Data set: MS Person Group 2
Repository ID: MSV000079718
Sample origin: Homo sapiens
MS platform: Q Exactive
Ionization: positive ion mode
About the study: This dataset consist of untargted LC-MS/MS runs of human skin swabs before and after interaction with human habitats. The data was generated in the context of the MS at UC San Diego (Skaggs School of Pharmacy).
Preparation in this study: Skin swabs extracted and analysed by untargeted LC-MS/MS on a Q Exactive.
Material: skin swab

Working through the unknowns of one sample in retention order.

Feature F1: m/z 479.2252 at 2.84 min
281.154 66 C19H21O2+
187.112 241 C13H15O+
173.059 77 C11H9O2+
161.096 59 C11H13O+
157.065 53 C11H9O+
149.060 114 C9H9O2+
147.080 94 C10H11O+
145.065 58 C10H9O+
137.060 132 C8H9O2+
133.065 216 C9H9O+
131.049 88 C9H7O+
121.065 53 C8H9O+
108.053 82
107.049 999 C7H7O+
ID: [M+H]+ of C25H34O9; a weak lead is OCC1OC(OC(CCc2ccc(O)cc2)CC(O)CCc2ccc(O)cc2)C(O)C(O)C1O or something close to it.
Candidates for C25H34O9 [M+H]+, with the chance of each: OCC1OC(OC(CCc2ccc(O)cc2)CC(O)CCc2ccc(O)cc2)C(O)C(O)C1O 0.19; not listed 0.81

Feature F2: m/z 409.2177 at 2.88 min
409.219 999 precursor
391.209 102 C20H32NaO6+ (loss of H2O)
163.112 48 C11H15O+
149.096 56 C10H13O+
137.096 48 C9H13O+
135.080 51
125.096 111
123.081 85
109.065 80 C7H9O+
107.086 78 C8H11+
99.044 102 C5H7O2+
95.050 67 C6H7O+
93.070 53 C7H9+
85.065 59 C5H9O+
ID: Ion C20H34NaO7+, likely [M+Na]+ of C20H34O7; structure open.

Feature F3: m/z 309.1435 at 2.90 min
309.148 148 precursor
292.137 202
291.133 999 C15H19N2O4+ (loss of H2O)
273.123 71 C15H17N2O3+ (loss of 2 H2O)
211.075 168 C14H11O2+ (loss of CH10N2O3)
125.096 79
123.081 77
121.040 113 C6H5N2O+
117.091 78 C6H13O2+
109.065 56 C7H9O+
107.086 64 C8H11+
99.081 111 C6H11O+
99.044 78 C5H7O2+
85.065 58 C5H9O+
ID: Ion C15H21N2O5+, likely [M+H]+ of C15H20N2O5; structure open. A better scan would help confirm this.

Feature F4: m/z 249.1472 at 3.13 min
249.150 999 precursor
191.106 176 C12H15O2+ (loss of C3H6O)
189.127 158 C13H17O+ (loss of C2H4O2)
145.101 209 C11H13+
133.101 157 C10H13+
131.086 166 C10H11+
123.081 180
119.086 141 C9H11+
109.065 231 C7H9O+
107.086 161 C8H11+
105.070 137 C8H9+
99.044 173 C5H7O2+
93.070 205 C7H9+
85.065 194 C5H9O+
ID: Composition C15H21O3+; not identified further. A better scan would help confirm this.

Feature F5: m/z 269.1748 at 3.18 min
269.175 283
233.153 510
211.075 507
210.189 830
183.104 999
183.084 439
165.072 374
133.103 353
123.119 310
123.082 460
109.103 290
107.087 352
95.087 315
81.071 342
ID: Composition C15H25O4+; not identified further. A better scan would help confirm this. Some main peaks are unassigned, so the spectrum may be mixed.

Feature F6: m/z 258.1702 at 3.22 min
240.159 653 C13H22NO3+ (loss of H2O)
169.041 841
157.086 216 C8H13O3+
155.107 999 C9H15O2+
137.096 478 C9H13O+
119.086 241 C9H11+
111.081 337 C7H11O+
109.101 337 C8H13+
104.071 380 C4H10NO2+
95.086 494 C7H11+
93.070 210 C7H9+
92.027 277 C6H4O+•
86.061 544 C4H8NO+
83.086 331 C6H11+
ID: Composition C13H24NO4+; not identified further. A better scan would help confirm this.

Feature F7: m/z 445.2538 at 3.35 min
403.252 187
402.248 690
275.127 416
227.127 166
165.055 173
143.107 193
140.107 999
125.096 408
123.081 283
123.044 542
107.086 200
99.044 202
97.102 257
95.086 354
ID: Losses from the precursor: HNCO to 402.248. By mass alone: 143.107 C8H15O2+, 140.107 C8H14NO+, 123.044 C7H7O2+, 107.086 C8H11+, 99.044 C5H7O2+, 97.102 C7H13+, 95.086 C7H11+.

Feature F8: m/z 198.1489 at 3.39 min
198.149 999 precursor
155.070 160
140.047 696
123.044 123
121.103 52
107.086 65 C8H11+ (loss of C3H9NO2)
107.049 101 C7H7O+ (loss of C4H13NO)
100.076 84 C5H10NO+ (loss of C6H10O)
98.060 95 C5H8NO+
95.086 134 C7H11+
95.050 194 C6H7O+
93.070 67 C7H9+
86.061 511 C4H8NO+
85.029 59 C4H5O2+
ID: Composition C11H20NO2+; not identified further.

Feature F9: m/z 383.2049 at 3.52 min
383.201 256 precursor
323.091 382
209.117 219 C12H17O3+
165.091 173 C10H13O2+
153.055 318 C8H9O3+
125.096 222
125.060 173 C7H9O2+
123.080 266
123.044 277 C7H7O2+
109.065 187 C7H9O+
99.044 999 C5H7O2+
97.065 195 C6H9O+
95.086 215 C7H11+
93.070 171 C7H9+
ID: Ion formula probably C18H32NaO7+. The call may need more than this one scan.
Candidates for C18H32O7 [M+Na]+, with the chance of each: Tributyl citrate, CCCCOC(=O)CC(O)(CC(=O)OCCCC)C(=O)OCCCC 0.43; not listed 0.57

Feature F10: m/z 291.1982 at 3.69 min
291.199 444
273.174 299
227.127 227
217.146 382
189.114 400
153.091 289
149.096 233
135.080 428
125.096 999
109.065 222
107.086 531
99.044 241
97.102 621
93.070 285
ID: Ranked ion formulas (unconfirmed): C15H31O3S+ 0.19. By mass alone: 97.102 C7H13+.

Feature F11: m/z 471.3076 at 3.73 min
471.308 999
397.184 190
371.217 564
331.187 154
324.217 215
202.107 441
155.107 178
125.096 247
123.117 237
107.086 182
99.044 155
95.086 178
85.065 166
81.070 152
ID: Ranked ion formulas (unconfirmed): C24H43N2O7+ 0.12. By mass alone: 155.107 C9H15O2+, 123.117 C9H15+, 107.086 C8H11+, 99.044 C5H7O2+, 95.086 C7H11+, 85.065 C5H9O+, 81.070 C6H9+.

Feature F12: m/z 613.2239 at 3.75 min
417.154 192 C22H25O8+
387.143 261 C21H23O7+
357.133 180 C20H21O6+
209.081 202 C11H13O4+
191.070 999 C11H11O3+
184.073 245 C9H12O4+•
181.050 865 C9H9O4+
167.070 964 C9H11O3+
161.060 261 C10H9O2+
153.055 191 C8H9O3+
151.039 409 C8H7O3+
137.060 437 C8H9O2+
107.086 184 C8H11+
107.050 215 C7H7O+
ID: Ion C32H37O12+, likely [M+H]+ of C32H36O12; structure open.

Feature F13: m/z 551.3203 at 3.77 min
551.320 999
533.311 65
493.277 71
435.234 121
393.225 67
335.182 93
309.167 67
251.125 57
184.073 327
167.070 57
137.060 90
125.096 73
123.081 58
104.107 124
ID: Losses from the precursor: H2O to 533.311. By mass alone: 104.107 C5H14NO+. Commonly read as 104.107 (choline), though other structures fit.

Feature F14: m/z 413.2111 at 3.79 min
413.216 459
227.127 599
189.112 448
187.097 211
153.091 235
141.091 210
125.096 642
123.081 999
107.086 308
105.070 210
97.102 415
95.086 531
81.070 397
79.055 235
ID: Ranked ion formulas (unconfirmed): C20H33N2O5S+ 0.17. By mass alone: 141.091 C8H13O2+, 107.086 C8H11+, 105.070 C8H9+, 97.102 C7H13+, 95.086 C7H11+, 81.070 C6H9+, 79.055 C6H7+.

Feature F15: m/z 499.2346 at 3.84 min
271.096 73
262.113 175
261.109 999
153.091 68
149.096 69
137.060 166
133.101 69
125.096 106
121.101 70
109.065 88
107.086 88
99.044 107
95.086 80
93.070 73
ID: By mass alone: 133.101 C10H13+, 109.065 C7H9O+, 107.086 C8H11+, 99.044 C5H7O2+, 95.086 C7H11+, 93.070 C7H9+.
